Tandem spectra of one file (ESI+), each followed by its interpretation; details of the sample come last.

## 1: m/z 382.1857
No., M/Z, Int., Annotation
1, 365.1966, 36, 
2, 365.1588, 90, C19H25O7+
3, 347.1853, 68, 
4, 347.1480, 100, 
5, 329.1746, 55, 
6, 329.1376, 64, 
7, 319.1901, 23, 
8, 319.1534, 49, C18H23O5+
9, 305.1378, 21, C17H21O5+
10, 301.1792, 28, 
11, 301.1430, 49, C18H21O4+
12, 287.1272, 21, C17H19O4+
13, 283.1325, 21, C18H19O3+
14, 115.0755, 38, C6H11O2+
Best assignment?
Ion C19H28NO7+, likely [M+NH4]+ of C19H24O7; structure open. Estimated probability 0.94. RT 379 s.

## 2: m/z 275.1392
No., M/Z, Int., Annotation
1, 275.1360, 31, 
2, 258.1127, 100, C15H16NO3+
3, 257.1544, 11, 
4, 257.1218, 9, 
5, 247.1808, 81, 
6, 230.1180, 26, C14H16NO2+
7, 229.1717, 16, 
8, 229.1366, 23, 
9, 226.1803, 12, 
10, 215.1423, 15, 
11, 202.0863, 15, C12H12NO2+
12, 140.0707, 33, C7H10NO2+
13, 138.0913, 15, C8H12NO+
14, 138.0550, 27, C7H8NO2+
Identity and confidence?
Ion C15H19N2O3+, likely [M+H]+ of C15H18N2O3; structure open. Estimated probability 0.80. RT 431 s.

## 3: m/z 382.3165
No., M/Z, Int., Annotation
1, 365.1963, 40, 
2, 347.2794, 72, C19H39O5+
3, 347.1858, 75, 
4, 329.1745, 40, 
5, 319.1907, 30, 
6, 301.1800, 33, 
7, 195.1227, 43, C8H19O5+
8, 189.1638, 32, C14H21+
9, 149.0964, 24, C10H13O+
10, 133.1013, 46, 
11, 133.0860, 42, 
12, 97.1013, 27, C7H13+
13, 89.0598, 71, C4H9O2+
14, 83.0493, 100, C5H7O+
Annotation?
Ion C19H44NO6+, likely [M+NH4]+ of C19H40O6; structure open. A better scan would help confirm this. Estimated probability 0.91. RT 473 s.
Ranked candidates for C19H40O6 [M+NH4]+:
- 0.12 CCCCCCCCCC(O)COCCOCCOCCOCCO
- 0.04 OCCCCCCCCCCCOCCOCCOCCOCCO (in silico)
- 0.84 other

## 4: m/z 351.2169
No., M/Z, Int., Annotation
1, 334.1720, 58, 
2, 333.1692, 100, 
3, 287.1642, 65, C18H23O3+
4, 165.0910, 63, C10H13O2+
5, 159.1169, 63, C12H15+
6, 151.1119, 66, C10H15O+
7, 145.1012, 58, C11H13+
8, 137.0962, 64, C9H13O+
9, 119.0857, 72, C9H11+
10, 109.1013, 92, C8H13+
11, 107.0856, 65, C8H11+
12, 95.0856, 58, C7H11+
13, 93.0699, 55, C7H9+
14, 81.0701, 65, C6H9+
Annotation?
Composition C20H31O5+; not identified further. Estimated probability 1.00. RT 448 s.

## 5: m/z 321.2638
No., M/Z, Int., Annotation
1, 303.1954, 39, 
2, 303.1593, 100, 
3, 285.1487, 56, 
4, 261.1489, 47, 
5, 187.1121, 30, 
6, 159.1169, 30, C12H15+
7, 151.0966, 37, C6H15O4+
8, 119.0855, 30, C9H11+
9, 109.1013, 31, C8H13+
10, 109.0648, 36, C7H9O+
11, 107.0857, 39, C8H11+
12, 97.1013, 34, C7H13+
13, 89.0599, 43, 
14, 81.0701, 31, C6H9+
Identity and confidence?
Composition C17H37O5+; not identified further. Estimated probability 1.00. RT 506 s.

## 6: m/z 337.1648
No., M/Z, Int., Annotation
1, 337.1641, 84, C18H25O6+ precursor
2, 320.1562, 41, 
3, 319.1555, 100, 
4, 301.1802, 38, 
5, 301.1438, 44, C18H21O4+
6, 291.2161, 54, 
7, 291.1595, 45, C17H23O4+
8, 273.1487, 65, C17H21O3+
9, 261.1253, 40, 
10, 259.1331, 47, C16H19O3+
11, 231.1378, 49, C15H19O2+
12, 217.1226, 42, C14H17O2+
13, 157.1014, 38, C12H13+
14, 145.1013, 38, C11H13+
Identity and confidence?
Ion C18H25O6+, likely [M+H]+ of C18H24O6; structure open. Estimated probability 0.94. RT 399 s.

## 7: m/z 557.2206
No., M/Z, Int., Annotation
1, 557.2180, 100, C24H38NaO13+ precursor
2, 471.1849, 8, C20H32NaO11+
3, 453.1747, 10, 
4, 385.1488, 13, C18H25O9+
5, 367.1366, 22, C16H24NaO8+
6, 299.1106, 20, C12H20NaO7+
7, 281.1000, 36, C12H18NaO6+
8, 213.0732, 7, C8H14NaO5+
9, 195.0628, 23, C8H12NaO4+
10, 133.1010, 4, 
11, 99.0438, 4, C5H7O2+
12, 95.0854, 3, C7H11+
13, 95.0489, 4, C6H7O+
14, 81.0701, 4, C6H9+
Identity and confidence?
[M+Na]+ of C24H38O13, probably CC(O)CC(=O)OC(C)CC(=O)OC(C)CC(=O)OC(C)CC(=O)OC(C)CC(=O)OC(C)CC(=O)O. Likely class: Carboxylic acids and derivatives. Estimated probability 0.76. RT 479 s.
Ranked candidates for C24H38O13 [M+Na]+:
- 0.76 CC(O)CC(=O)OC(C)CC(=O)OC(C)CC(=O)OC(C)CC(=O)OC(C)CC(=O)OC(C)CC(=O)O
- 0.24 other

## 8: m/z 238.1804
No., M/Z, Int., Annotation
1, 238.1804, 100, C14H24NO2+ precursor
2, 220.1697, 15, C14H22NO+
3, 220.1415, 63, 
4, 210.1853, 25, C13H24NO+
5, 193.1585, 29, C13H21O+
6, 175.1483, 61, C13H19+
7, 174.1362, 33, 
8, 138.0915, 24, C8H12NO+
9, 133.1013, 23, 
10, 119.0857, 22, C9H11+
11, 109.1013, 40, C8H13+
12, 107.0858, 15, C8H11+
13, 95.0857, 45, C7H11+
14, 81.0702, 21, C6H9+
Best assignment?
Composition C14H24NO2+; not identified further. Estimated probability 0.97. RT 461 s.

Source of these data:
Source given for the study: Ocean Environmental Samples
Instrument: Q Exactive
Setting: ocean, CCE P2107 cruise
Method: Q Exactive
Title: 220420 CCEP2107JA EnvMetabOrbi
